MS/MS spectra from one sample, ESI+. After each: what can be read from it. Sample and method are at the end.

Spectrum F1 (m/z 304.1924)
103.062  5; 146.065  5; 153.106  6; 156.078  5; 158.062  8 C10H8NO+; 159.067  11; 176.065  7; 183.059  5; 186.054  11; 188.072  5 C11H10NO2+; 198.088  7; 199.062  6; 200.070  7; 284.163  6; 286.180  100 C18H24NO2+; 287.185  8; 288.189  9; 304.190  17 C18H26NO3+ (precursor)
Result: Best ion formula, uncertain: C18H26NO3+. This scan alone may not settle the call. It comes off at 3.8 min.

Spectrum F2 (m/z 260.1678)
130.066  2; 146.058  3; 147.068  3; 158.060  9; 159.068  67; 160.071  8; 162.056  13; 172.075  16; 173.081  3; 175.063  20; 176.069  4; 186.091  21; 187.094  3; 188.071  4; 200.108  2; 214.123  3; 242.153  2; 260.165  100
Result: Likely calcium adduct ion: CaC15H26N+. It comes off at 3.9 min.

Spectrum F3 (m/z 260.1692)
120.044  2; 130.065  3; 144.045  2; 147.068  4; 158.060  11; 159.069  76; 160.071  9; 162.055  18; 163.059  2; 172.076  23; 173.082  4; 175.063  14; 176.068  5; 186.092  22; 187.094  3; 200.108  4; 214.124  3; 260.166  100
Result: Likely calcium adduct ion: CaC15H26N+. It comes off at 3.9 min.

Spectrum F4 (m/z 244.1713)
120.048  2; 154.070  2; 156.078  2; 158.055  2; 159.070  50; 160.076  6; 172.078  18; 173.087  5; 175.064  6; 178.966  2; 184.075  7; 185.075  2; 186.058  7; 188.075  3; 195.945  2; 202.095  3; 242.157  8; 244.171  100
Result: Best ion formula, uncertain: C16H22NO+. This scan alone may not settle the call. It comes off at 3.9 min.

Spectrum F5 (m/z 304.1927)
154.077  3; 156.086  3; 158.060  11 C10H8NO+; 159.069  12; 160.075  5; 175.060  5; 176.074  7; 183.068  5; 184.073  6; 186.058  3; 197.079  3; 198.090  7; 210.102  3; 214.084  3; 286.179  100 C18H24NO2+; 287.183  10; 302.176  3; 304.191  10 C18H26NO3+ (precursor)
Result: Best ion formula, uncertain: C18H26NO3+. This scan alone may not settle the call. It comes off at 3.9 min.

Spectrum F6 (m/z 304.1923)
130.068  20; 146.062  18 C9H8NO+; 158.059  12 C10H8NO+; 160.076  9 C10H10NO+; 162.053  14; 175.061  60; 176.069  44 C10H10NO2+; 184.075  15; 186.058  35; 188.066  25; 200.070  13; 201.081  16; 216.103  10 C13H14NO2+; 280.169  9; 286.177  100 C18H24NO2+; 287.179  38; 302.175  31; 304.192  17 C18H26NO3+ (precursor)
Result: Best ion formula, uncertain: C18H26NO3+. It comes off at 4.0 min.

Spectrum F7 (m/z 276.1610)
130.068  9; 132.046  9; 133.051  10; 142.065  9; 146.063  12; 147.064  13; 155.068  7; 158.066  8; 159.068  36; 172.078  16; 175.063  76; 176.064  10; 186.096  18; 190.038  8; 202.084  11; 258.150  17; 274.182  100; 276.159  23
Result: Best ion formula, uncertain: C16H22NO3+. This scan alone may not settle the call. Much of the strong signal is not assigned to this ion. It comes off at 4.0 min.

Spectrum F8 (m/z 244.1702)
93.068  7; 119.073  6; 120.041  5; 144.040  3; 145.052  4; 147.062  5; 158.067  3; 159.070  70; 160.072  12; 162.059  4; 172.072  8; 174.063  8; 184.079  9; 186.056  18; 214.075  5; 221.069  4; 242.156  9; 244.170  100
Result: Composition C16H22NO+; not identified further. This scan alone may not settle the call. Much of the strong signal is not assigned to this ion. It comes off at 4.0 min.

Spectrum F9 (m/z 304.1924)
130.061  7; 132.046  8 C8H6NO+; 158.065  8; 159.069  21; 160.074  13 C10H10NO+; 175.064  13; 176.074  9; 186.057  20; 197.088  7; 198.089  11; 200.074  7; 201.081  10; 202.083  8; 214.086  7; 216.103  8 C13H14NO2+; 284.190  7; 286.180  100 C18H24NO2+; 287.182  35
Result: Best ion formula, uncertain: C18H26NO3+. This scan alone may not settle the call. It comes off at 4.0 min.

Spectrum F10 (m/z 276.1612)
93.061  8; 146.055  10; 159.068  28; 160.075  11 C10H10NO+; 162.050  18; 172.072  13; 173.084  7; 174.088  8; 175.063  98; 176.071  21 C10H10NO2+; 186.092  19 C12H12NO+; 188.072  20 C11H10NO2+; 189.080  20; 192.056  7; 202.088  10 C12H12NO2+; 206.093  8; 274.183  100; 276.160  39 C16H22NO3+ (precursor)
Result: Best ion formula, uncertain: C16H22NO3+. This scan alone may not settle the call. It comes off at 4.0 min.
Ranked candidates: 2-heptyl-1,3-dihydroxyquinolin-4-one, CCCCCCCc1c(O)c(=O)c2ccccc2n1O as [M+H]+ (8%) | 1-hydroxy-2-(7-hydroxyheptyl)quinolin-1-ium-4-ol, OCCCCCCCc1cc(O)c2ccccc2[n+]1O as [M+H]+ (6%) | 3-hydroxy-2-(7-hydroxyheptyl)-1H-quinolin-4-one, OCCCCCCCc1nc2ccccc2c(O)c1O as [M+H]+ (in silico) (6%) | none of these (80%)

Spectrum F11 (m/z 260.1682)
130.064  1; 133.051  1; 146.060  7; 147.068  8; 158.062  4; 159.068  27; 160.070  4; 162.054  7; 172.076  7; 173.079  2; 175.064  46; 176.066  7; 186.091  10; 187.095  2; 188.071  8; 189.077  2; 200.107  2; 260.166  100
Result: Likely calcium adduct ion: CaC15H26N+. It comes off at 4.0 min.

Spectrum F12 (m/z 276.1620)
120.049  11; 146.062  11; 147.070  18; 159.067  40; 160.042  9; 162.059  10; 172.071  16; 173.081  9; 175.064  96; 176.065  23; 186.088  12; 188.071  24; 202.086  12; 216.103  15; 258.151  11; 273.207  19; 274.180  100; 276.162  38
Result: Composition C16H22NO3+; not identified further. This scan alone may not settle the call. It comes off at 4.0 min.

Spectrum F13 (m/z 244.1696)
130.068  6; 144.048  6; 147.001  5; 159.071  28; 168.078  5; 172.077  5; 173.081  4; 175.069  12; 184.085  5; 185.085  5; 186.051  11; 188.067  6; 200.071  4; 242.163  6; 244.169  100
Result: Best ion formula, uncertain: C16H22NO+. It comes off at 4.0 min.

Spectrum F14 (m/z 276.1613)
120.083  10; 146.062  10 C9H8NO+; 147.070  16; 158.062  12 C10H8NO+; 159.067  25; 162.057  16; 163.056  23 C13H7+; 172.075  22 C11H10NO+; 174.060  14; 175.062  81; 176.066  20; 178.048  34 C9H8NO3+; 186.090  36 C12H12NO+; 188.069  15 C11H10NO2+; 202.082  11; 202.159  11 C14H20N+; 258.149  12 C16H20NO2+; 274.181  100
Result: Best ion formula, uncertain: C16H22NO3+. This scan alone may not settle the call. It comes off at 4.1 min.
Ranked candidates: 2-heptyl-1,3-dihydroxyquinolin-4-one, CCCCCCCc1c(O)c(=O)c2ccccc2n1O as [M+H]+ (8%) | 1-hydroxy-2-(7-hydroxyheptyl)quinolin-1-ium-4-ol, OCCCCCCCc1cc(O)c2ccccc2[n+]1O as [M+H]+ (6%) | 3-hydroxy-2-(7-hydroxyheptyl)-1H-quinolin-4-one, OCCCCCCCc1nc2ccccc2c(O)c1O as [M+H]+ (in silico) (6%) | none of these (80%)

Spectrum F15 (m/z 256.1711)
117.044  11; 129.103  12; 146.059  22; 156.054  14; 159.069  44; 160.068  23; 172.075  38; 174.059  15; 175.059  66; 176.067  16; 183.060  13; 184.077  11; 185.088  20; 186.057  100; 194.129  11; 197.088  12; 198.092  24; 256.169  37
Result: Best ion formula, uncertain: C17H22NO+. This scan alone may not settle the call. Much of the strong signal is not assigned to this ion. It comes off at 4.1 min.

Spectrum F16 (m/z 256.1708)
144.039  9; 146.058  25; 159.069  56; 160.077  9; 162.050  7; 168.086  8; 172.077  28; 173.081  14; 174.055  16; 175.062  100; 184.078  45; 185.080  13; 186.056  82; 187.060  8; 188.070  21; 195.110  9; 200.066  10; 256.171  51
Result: Composition C17H22NO+; not identified further. This scan alone may not settle the call. Much of the strong signal is not assigned to this ion. It comes off at 4.1 min.

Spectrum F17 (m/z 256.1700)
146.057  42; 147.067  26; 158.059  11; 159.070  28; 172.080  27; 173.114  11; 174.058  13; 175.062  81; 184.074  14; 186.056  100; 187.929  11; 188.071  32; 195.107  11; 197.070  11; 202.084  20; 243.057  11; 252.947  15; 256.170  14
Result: Likely calcium adduct ion: CaC13H28O2+. It comes off at 4.2 min.

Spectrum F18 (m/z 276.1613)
146.058  15 C9H8NO+; 147.065  8; 159.068  17; 160.070  3; 162.055  13 C9H8NO2+; 172.081  11; 173.075  6; 174.079  4; 175.064  100; 176.067  12; 178.049  6 C9H8NO3+; 186.090  11 C12H12NO+; 188.071  20 C11H10NO2+; 189.074  5; 202.087  23 C12H12NO2+; 230.115  5; 274.183  63; 276.160  43 C16H22NO3+ (precursor)
Result: Likely formula C16H21NO3 ([M+H]+, ion C16H22NO3+). Likely class: Quinolines and derivatives. This scan alone may not settle the call. It comes off at 4.2 min.
Ranked candidates: 2-heptyl-1,3-dihydroxyquinolin-4-one, CCCCCCCc1c(O)c(=O)c2ccccc2n1O as [M+H]+ (11%) | 1-hydroxy-2-(7-hydroxyheptyl)quinolin-1-ium-4-ol, OCCCCCCCc1cc(O)c2ccccc2[n+]1O as [M+H]+ (9%) | 3-hydroxy-2-(7-hydroxyheptyl)-1H-quinolin-4-one, OCCCCCCCc1nc2ccccc2c(O)c1O as [M+H]+ (in silico) (9%) | none of these (71%)

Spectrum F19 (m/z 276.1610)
130.072  5; 146.057  8; 147.069  21; 159.067  30; 160.069  4; 161.073  5; 172.075  12 C11H10NO+; 173.089  6; 174.081  4; 175.063  100; 176.066  20; 186.092  10 C12H12NO+; 188.071  18 C11H10NO2+; 189.082  10; 202.086  24 C12H12NO2+; 273.204  15; 274.184  91; 276.164  14
Result: Likely formula C16H21NO3 ([M+H]+, ion C16H22NO3+). Likely class: Quinolines and derivatives. This scan alone may not settle the call. It comes off at 4.3 min.
Ranked candidates: 2-heptyl-1,3-dihydroxyquinolin-4-one, CCCCCCCc1c(O)c(=O)c2ccccc2n1O as [M+H]+ (11%) | 1-hydroxy-2-(7-hydroxyheptyl)quinolin-1-ium-4-ol, OCCCCCCCc1cc(O)c2ccccc2[n+]1O as [M+H]+ (9%) | 3-hydroxy-2-(7-hydroxyheptyl)-1H-quinolin-4-one, OCCCCCCCc1nc2ccccc2c(O)c1O as [M+H]+ (in silico) (9%) | none of these (71%)

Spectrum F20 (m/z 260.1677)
146.061  5 C9H8NO+; 147.066  7; 148.071  1; 159.070  3; 162.055  1; 172.082  1; 174.056  2 C10H8NO2+; 175.062  39; 176.068  5; 186.056  9; 187.058  2; 188.070  9 C11H10NO2+; 189.077  4; 200.073  2; 201.081  1; 258.149  8; 260.166  100 C16H22NO2+ (precursor)
Result: [M+H]+ of C16H21NO2; best candidate, uncertain: 2-heptyl-3-hydroxy-4(1H)-Quinolone, CCCCCCCc1nc2ccccc2c(O)c1O. It comes off at 4.3 min.
Ranked candidates for C16H21NO2 [M+H]+: 2-heptyl-3-hydroxy-4(1H)-Quinolone, CCCCCCCc1nc2ccccc2c(O)c1O (53%) | none of these (47%)

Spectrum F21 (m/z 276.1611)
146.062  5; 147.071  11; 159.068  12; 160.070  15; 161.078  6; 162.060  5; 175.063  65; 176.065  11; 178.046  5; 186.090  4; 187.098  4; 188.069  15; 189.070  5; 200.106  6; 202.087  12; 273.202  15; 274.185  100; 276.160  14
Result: Likely formula C16H21NO3 ([M+H]+, ion C16H22NO3+). Much of the strong signal is not assigned to this ion. It comes off at 4.3 min.

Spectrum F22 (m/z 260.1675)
130.065  1; 146.060  6 C9H8NO+; 147.068  6; 148.071  1; 158.063  1; 159.066  2; 162.059  1; 175.063  41; 176.066  5; 186.056  11; 187.055  1; 188.071  8 C11H10NO2+; 189.075  2; 190.084  2; 200.073  1; 202.088  1; 258.150  6; 260.166  100 C16H22NO2+ (precursor)
Result: Likely formula C16H21NO2 ([M+H]+, ion C16H22NO2+). It comes off at 4.3 min.
Ranked candidates for C16H21NO2 [M+H]+: 2-heptyl-3-hydroxy-4(1H)-Quinolone, CCCCCCCc1nc2ccccc2c(O)c1O (38%) | none of these (62%)

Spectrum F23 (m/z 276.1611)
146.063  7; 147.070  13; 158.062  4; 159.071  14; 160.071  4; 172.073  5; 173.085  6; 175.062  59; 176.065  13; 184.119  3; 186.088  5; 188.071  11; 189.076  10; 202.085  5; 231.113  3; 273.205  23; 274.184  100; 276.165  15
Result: Composition C16H22NO3+; not identified further. This scan alone may not settle the call. Much of the strong signal is not assigned to this ion. It comes off at 4.3 min.

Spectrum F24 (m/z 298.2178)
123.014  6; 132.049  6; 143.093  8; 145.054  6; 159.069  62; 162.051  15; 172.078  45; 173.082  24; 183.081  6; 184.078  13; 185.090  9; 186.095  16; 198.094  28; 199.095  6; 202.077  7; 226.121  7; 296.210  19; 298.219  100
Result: Likely formula C20H27NO ([M+H]+, ion C20H28NO+). It comes off at 4.4 min.

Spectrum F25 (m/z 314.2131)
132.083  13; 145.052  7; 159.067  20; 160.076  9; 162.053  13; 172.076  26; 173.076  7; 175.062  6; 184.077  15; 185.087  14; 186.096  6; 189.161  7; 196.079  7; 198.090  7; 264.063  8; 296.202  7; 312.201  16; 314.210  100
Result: Best ion formula, uncertain: C20H28NO2+. It comes off at 4.4 min.

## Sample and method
Source: Pseudomonas aeruginosa
MS platform: microTOF LC
Preparation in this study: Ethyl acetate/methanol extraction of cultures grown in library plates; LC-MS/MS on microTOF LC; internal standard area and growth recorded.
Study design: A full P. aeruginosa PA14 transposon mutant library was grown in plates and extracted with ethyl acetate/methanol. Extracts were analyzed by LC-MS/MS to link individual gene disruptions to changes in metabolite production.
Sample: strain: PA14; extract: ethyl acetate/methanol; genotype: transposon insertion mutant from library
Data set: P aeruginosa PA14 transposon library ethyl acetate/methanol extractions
